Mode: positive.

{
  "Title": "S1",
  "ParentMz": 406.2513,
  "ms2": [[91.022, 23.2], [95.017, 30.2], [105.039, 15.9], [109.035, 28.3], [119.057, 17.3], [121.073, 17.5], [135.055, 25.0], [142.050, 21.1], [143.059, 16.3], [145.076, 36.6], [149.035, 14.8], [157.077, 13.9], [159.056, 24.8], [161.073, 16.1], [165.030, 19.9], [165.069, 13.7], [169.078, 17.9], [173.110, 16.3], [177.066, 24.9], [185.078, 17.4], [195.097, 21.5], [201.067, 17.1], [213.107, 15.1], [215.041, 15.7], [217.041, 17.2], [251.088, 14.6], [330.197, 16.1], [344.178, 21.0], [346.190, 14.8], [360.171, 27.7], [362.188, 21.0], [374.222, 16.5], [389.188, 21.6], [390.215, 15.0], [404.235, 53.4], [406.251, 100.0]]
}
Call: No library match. No formula scored well. By mass alone: 145.076 C9H9N2+, 142.050 C6H8NO3+. Elutes at 0.4 min.

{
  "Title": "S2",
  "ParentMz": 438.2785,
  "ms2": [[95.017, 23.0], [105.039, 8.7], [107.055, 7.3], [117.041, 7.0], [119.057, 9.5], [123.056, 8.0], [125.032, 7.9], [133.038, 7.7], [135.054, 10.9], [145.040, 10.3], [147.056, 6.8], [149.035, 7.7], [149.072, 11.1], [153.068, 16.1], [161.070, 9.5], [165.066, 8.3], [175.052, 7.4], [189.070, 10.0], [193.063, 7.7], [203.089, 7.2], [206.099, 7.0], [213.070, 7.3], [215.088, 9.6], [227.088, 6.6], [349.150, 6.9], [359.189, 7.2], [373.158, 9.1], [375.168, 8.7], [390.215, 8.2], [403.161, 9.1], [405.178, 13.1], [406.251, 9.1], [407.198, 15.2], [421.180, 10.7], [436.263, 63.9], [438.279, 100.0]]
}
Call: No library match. No formula scored well. Losses from the precursor: CH4O to 406.251. Elutes at 0.4 min.

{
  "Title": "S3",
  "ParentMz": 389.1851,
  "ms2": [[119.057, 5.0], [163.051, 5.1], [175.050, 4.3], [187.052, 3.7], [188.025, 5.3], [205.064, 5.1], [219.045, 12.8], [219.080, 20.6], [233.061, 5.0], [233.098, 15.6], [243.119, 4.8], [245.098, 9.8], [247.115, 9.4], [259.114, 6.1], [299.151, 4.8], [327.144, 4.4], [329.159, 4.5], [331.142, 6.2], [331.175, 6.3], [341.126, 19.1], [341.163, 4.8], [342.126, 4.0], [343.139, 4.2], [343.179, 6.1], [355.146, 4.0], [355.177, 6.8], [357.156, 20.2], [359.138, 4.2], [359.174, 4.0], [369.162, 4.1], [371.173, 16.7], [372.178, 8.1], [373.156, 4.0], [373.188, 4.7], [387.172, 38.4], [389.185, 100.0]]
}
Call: Best ion formula, uncertain: C24H25N2O3+. This scan alone may not settle the call. Elutes at 1.0 min.

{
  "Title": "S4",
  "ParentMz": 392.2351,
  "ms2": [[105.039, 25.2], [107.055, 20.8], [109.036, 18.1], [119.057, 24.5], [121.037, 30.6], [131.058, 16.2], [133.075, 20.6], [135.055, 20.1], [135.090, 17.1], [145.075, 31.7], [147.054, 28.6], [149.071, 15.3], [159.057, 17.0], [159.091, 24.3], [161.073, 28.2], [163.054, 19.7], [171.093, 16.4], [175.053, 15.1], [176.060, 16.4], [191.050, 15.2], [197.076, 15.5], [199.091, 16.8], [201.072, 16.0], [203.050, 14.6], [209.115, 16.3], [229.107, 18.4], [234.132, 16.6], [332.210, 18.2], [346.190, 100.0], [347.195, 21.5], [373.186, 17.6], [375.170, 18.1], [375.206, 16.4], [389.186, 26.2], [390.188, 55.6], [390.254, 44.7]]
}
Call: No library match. No formula scored well. By mass alone: 149.071 C8H9N2O+, 135.055 C7H7N2O+. Elutes at 0.6 min.

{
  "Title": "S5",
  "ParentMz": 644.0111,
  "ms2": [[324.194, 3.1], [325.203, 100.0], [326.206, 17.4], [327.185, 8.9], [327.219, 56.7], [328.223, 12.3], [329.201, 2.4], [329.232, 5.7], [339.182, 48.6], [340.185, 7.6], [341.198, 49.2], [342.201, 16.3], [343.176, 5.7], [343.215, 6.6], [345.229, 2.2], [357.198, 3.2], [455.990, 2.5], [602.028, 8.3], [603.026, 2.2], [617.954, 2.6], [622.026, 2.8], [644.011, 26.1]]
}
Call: Likely inorganic or metal-containing ion. This scan alone may not settle the call. Elutes at 0.1 min.

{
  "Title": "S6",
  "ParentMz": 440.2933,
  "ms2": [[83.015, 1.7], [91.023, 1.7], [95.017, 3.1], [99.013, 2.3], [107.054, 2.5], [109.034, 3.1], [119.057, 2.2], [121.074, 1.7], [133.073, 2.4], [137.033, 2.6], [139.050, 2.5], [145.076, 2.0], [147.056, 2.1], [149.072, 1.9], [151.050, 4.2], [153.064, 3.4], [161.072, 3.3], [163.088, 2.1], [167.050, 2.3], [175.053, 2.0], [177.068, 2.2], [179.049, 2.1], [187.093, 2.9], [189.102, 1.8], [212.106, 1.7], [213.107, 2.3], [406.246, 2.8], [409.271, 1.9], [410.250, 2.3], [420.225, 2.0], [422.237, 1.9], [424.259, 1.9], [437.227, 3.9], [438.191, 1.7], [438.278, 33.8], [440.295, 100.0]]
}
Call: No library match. No formula scored well. By mass alone: 151.050 C7H7N2O2+, 145.076 C9H9N2+, 139.050 C6H7N2O2+. Elutes at 0.3 min.

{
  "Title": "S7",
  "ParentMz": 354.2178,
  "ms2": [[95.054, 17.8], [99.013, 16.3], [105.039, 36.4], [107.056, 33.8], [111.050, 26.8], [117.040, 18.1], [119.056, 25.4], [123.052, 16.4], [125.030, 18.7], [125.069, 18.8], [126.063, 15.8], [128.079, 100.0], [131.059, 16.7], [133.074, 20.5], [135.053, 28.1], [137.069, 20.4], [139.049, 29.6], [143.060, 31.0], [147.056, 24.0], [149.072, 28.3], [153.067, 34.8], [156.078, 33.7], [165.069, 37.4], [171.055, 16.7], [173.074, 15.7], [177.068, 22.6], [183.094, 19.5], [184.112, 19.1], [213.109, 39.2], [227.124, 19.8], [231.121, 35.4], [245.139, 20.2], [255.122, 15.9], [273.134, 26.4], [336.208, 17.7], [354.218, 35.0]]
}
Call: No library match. No formula scored well. Losses from the precursor: H2O to 336.208. Elutes at 0.4 min.

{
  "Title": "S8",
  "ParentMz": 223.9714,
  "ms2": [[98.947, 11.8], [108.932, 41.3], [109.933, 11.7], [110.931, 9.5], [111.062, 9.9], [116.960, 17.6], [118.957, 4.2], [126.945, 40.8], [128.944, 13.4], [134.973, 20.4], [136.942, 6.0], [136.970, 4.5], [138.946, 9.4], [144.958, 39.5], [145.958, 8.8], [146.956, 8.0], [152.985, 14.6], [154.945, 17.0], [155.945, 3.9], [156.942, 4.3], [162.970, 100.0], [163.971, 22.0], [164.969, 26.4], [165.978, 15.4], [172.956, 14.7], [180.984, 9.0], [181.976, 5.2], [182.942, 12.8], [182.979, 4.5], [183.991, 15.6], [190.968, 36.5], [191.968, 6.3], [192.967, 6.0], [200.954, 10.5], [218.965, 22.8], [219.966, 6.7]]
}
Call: Likely inorganic or metal-containing ion. Elutes at 0.2 min.

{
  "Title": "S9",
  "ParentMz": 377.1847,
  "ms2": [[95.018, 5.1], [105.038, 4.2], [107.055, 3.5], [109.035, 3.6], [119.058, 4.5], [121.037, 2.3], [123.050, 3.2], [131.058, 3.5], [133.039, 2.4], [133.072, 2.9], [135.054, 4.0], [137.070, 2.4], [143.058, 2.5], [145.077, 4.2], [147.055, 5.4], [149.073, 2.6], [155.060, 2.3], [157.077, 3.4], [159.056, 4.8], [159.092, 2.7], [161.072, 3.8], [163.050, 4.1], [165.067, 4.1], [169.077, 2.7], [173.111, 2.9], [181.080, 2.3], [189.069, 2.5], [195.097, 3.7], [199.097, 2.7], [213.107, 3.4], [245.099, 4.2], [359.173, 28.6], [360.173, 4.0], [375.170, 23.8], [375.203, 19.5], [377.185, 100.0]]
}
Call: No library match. No formula scored well. Losses from the precursor: H2O to 359.173. By mass alone: 133.039 C7H5N2O+. Elutes at 1.0 min.

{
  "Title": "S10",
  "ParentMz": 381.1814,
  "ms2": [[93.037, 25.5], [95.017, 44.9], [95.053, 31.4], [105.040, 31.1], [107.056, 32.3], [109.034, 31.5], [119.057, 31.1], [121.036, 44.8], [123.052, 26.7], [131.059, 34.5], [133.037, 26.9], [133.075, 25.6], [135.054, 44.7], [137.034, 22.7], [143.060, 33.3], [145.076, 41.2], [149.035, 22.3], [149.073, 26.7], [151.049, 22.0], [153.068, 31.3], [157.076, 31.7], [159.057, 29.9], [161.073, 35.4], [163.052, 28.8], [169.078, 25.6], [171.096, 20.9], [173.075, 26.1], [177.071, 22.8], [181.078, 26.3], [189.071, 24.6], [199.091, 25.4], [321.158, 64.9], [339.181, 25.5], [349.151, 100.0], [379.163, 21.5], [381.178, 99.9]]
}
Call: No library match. No formula scored well. By mass alone: 145.076 C9H9N2+, 143.060 C9H7N2+. Elutes at 0.5 min.

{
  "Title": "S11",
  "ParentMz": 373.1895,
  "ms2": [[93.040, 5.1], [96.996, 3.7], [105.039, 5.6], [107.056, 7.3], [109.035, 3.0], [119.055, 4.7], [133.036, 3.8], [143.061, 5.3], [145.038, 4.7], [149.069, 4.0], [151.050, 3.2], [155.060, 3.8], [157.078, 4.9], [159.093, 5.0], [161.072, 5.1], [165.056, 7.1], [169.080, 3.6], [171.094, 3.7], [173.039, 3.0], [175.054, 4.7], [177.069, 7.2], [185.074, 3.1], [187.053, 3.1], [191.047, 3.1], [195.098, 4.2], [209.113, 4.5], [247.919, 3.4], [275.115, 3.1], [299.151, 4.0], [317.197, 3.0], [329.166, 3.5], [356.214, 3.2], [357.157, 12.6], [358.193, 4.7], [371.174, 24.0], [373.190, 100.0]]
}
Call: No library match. No formula scored well. By mass alone: 151.050 C7H7N2O2+, 143.061 C9H7N2+. Elutes at 0.7 min.

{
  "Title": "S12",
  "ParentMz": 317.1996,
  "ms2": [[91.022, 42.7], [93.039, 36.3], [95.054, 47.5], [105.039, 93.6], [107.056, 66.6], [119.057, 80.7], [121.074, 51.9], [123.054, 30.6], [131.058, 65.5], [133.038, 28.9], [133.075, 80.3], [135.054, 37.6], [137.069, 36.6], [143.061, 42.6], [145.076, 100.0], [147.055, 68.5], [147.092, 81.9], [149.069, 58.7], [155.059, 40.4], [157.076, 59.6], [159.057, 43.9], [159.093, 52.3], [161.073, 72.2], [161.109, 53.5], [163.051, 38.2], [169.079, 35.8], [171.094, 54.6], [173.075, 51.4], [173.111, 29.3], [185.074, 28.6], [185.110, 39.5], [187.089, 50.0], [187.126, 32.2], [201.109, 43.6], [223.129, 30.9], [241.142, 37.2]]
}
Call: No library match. No formula scored well. By mass alone: 145.076 C9H9N2+. Elutes at 0.5 min.

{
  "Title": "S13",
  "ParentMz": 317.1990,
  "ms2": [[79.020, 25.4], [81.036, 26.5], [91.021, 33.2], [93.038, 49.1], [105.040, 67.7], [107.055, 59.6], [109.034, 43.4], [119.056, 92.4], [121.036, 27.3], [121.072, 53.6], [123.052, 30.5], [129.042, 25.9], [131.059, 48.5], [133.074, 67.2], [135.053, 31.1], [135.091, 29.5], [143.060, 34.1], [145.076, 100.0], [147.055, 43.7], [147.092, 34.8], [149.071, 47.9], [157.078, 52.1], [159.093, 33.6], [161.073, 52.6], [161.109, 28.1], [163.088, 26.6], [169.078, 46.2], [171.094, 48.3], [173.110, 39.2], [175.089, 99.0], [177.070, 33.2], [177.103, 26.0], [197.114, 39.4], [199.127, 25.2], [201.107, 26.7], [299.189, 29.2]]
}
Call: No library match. No formula scored well. By mass alone: 145.076 C9H9N2+, 143.060 C9H7N2+. Elutes at 1.0 min.

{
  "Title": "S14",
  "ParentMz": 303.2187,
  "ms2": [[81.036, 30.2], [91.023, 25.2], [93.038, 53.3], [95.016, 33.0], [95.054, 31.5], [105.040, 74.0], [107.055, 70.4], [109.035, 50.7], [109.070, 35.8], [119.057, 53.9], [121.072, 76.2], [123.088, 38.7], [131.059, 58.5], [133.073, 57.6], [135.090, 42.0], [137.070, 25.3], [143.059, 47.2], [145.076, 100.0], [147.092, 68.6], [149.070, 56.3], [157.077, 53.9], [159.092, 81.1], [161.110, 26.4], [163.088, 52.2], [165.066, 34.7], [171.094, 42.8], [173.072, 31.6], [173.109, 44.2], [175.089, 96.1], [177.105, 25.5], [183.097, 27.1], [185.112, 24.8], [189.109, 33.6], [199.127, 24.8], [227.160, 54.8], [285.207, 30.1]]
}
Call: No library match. No formula scored well. Losses from the precursor: H2O to 285.207. By mass alone: 149.070 C8H9N2O+, 145.076 C9H9N2+. Elutes at 0.4 min.

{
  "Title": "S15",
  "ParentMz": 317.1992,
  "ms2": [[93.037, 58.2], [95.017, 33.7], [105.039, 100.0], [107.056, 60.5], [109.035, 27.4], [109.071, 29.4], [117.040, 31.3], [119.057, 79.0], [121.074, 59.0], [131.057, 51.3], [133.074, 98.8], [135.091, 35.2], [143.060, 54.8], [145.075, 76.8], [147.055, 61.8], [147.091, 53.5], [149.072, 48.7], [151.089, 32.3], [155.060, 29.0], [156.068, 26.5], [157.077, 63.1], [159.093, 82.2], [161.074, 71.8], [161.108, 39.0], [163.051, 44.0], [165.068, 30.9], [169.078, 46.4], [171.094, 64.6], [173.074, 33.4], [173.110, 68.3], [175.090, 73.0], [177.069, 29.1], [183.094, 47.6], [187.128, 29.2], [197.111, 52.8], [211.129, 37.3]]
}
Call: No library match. No formula scored well. By mass alone: 143.060 C9H7N2+. Elutes at 0.0 min.

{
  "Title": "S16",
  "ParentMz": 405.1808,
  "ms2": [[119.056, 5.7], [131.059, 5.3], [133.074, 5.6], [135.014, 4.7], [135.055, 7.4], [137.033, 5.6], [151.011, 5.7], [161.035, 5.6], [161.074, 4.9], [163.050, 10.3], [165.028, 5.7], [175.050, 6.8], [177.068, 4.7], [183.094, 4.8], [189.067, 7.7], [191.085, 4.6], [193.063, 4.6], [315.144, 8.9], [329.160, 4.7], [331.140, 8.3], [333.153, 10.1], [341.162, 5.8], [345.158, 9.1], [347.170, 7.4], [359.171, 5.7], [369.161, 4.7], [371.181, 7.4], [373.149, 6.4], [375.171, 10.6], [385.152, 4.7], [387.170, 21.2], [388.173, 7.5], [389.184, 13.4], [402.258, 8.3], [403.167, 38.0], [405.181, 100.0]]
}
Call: Best ion formula, uncertain: C24H25N2O4+. This scan alone may not settle the call. Elutes at 0.9 min.

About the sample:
Organism: Lobophytum sp.
Instrument: maXis
Material: soft coral extract
Project: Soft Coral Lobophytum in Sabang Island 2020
Keywords: Soft Coral, Diterpene, Cembranoids
